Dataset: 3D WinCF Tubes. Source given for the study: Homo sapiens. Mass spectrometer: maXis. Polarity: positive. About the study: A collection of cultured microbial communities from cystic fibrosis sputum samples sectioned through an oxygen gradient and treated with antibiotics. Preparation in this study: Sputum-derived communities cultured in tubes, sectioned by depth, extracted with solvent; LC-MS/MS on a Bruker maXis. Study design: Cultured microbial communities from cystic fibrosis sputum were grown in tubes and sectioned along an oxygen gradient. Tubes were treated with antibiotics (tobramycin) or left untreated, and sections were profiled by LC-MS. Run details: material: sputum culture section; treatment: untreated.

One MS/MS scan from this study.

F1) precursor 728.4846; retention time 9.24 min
121.098: 210
161.091: 195
195.028: 204 (C9H7O5+)
271.154: 291 (C14H23O5+)
279.171: 201
311.266: 195
328.153: 207
331.226: 375 (C21H31O3+)
556.935: 186
587.472: 804
588.467: 258
671.452: 213
685.433: 999
686.434: 483
Ion formula probably C39H71NO9P+.
